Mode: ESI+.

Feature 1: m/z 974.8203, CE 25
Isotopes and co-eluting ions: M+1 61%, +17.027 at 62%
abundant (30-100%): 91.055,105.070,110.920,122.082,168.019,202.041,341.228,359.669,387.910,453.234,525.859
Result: Ion formula probably C63H108NO6+. RT 974 s.

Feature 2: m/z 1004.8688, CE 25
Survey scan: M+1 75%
abundant (30-100%): 102.129
low abundance (0-10%): 85.102 [C6H13+]
Result: Ion formula probably C65H114NO6+. Likely class: Glycerolipids. (p = 0.80). RT 974 s.

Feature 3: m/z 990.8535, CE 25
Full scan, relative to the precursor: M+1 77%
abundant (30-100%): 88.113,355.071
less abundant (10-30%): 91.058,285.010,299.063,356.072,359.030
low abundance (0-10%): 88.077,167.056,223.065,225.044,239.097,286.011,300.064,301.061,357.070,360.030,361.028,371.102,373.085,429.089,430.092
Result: Ion formula probably C64H112NO6+. This scan alone may not settle the call. RT 974 s.

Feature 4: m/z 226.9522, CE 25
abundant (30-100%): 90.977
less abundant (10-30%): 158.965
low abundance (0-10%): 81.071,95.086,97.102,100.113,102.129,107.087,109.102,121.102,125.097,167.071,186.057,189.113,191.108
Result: Reads as salt cluster ion (C3HO4F3Na3+). (p = 0.97). RT 979 s.

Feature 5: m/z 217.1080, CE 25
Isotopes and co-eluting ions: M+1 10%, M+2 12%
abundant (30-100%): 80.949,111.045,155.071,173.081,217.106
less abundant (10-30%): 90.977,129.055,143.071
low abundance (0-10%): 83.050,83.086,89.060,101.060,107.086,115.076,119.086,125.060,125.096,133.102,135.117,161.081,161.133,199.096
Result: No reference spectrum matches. No confident formula. Fragments with one fitting formula: 111.045 C6H7O2+, 107.086 C8H11+, 101.060 C5H9O2+, 89.060 C4H9O2+, 83.086 C6H11+, 83.050 C5H7O+. RT 979 s.

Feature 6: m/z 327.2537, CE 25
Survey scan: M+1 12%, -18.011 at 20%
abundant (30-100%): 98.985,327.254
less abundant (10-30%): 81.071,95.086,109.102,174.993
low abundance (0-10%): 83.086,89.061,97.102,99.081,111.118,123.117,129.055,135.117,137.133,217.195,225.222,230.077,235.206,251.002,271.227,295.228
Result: Composition C19H35O4+; not identified further. This scan alone may not settle the call. Much of the strong signal is not assigned to this ion. RT 980 s.

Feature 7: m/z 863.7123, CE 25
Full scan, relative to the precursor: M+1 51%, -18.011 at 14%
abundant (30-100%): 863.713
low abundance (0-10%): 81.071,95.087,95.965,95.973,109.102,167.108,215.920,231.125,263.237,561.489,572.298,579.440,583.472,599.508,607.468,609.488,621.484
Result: Composition C54H96NaO6+; not identified further. RT 980 s.

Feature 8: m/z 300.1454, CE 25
abundant (30-100%): 300.145 [precursor]
low abundance (0-10%): 75.034,75.038,87.118 [C6H15+],89.060 [C4H9O2+],106.066 [C7H8N+],133.086 [C6H13O3+],149.055,283.180
Result: Ion formula probably C14H22NO6+. The call may need more than this one scan. (p = 0.63). RT 981 s.

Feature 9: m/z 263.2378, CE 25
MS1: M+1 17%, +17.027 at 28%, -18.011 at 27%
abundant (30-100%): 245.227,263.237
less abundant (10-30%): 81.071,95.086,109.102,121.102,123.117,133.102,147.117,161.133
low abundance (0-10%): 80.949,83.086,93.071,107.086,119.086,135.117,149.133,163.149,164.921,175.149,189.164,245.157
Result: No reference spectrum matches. No confident formula. Mass differences fit H2O to 245.227. Fragments with one fitting formula: 163.149 C12H19+, 161.133 C12H17+, 149.133 C11H17+, 147.117 C11H15+, 133.102 C10H13+, 123.117 C9H15+, 121.102 C9H13+, 119.086 C9H11+, 109.102 C8H13+, 107.086 C8H11+, 95.086 C7H11+, 93.071 C7H9+, 83.086 C6H11+, 81.071 C6H9+. RT 981 s.

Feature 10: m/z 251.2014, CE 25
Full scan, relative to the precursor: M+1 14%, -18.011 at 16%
abundant (30-100%): 98.985,251.201 [precursor]
less abundant (10-30%): 81.071 [C6H9+],93.071 [C7H9+],95.086 [C7H11+],109.102 [C8H13+],121.102 [C9H13+],135.117 [C10H15+],215.180 [C16H23+ loss of 2 H2O],233.191 [C16H25O+ loss of H2O],241.989
low abundance (0-10%): 107.086 [C8H11+],119.086 [C9H11+],133.102 [C10H13+],145.102,149.096,149.133,163.112 [C11H15O+ loss of C5H12O],174.994,191.180,223.978,233.155
Result: Composition C16H27O2+; not identified further. (p = 1.00). RT 981 s.

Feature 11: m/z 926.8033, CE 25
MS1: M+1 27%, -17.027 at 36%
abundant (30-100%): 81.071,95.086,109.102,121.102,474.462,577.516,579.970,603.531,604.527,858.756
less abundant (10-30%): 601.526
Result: Ion formula probably C59H106NO6+. RT 983 s.

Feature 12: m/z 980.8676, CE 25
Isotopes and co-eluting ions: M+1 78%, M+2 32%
abundant (30-100%): 102.129
low abundance (0-10%): 85.102,291.233 [C19H31O2+]
Result: Ion formula probably C63H114NO6+. (p = 0.81). RT 984 s.

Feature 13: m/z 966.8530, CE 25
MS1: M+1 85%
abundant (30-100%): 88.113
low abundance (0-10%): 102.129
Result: Ion formula probably C62H112NO6+. This scan alone may not settle the call. (p = 0.80). RT 984 s.

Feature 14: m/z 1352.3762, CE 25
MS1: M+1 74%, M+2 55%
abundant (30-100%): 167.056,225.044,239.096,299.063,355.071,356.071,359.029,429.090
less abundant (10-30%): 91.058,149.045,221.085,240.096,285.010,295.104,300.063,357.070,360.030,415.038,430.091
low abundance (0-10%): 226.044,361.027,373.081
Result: Reads as siloxane background ion. (p = 0.95). RT 985 s.

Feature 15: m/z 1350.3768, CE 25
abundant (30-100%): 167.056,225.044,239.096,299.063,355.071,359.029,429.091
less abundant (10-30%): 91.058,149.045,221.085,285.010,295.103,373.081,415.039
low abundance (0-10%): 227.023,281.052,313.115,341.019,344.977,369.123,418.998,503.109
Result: Reads as siloxane background ion. (p = 0.95). RT 985 s.

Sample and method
Organism: Mus musculus
Instrument: Thermo Q Exactive Plus Orbitrap
This injection: treatment: normal diet; method: positive mode, reversed phase C18; material: liver; time: 16 weeks; genotype: wild type; chromatography: Reversed phase; ACQUITY UPLC CSH C18 (100 x 2.1mm,1.7um)
Project: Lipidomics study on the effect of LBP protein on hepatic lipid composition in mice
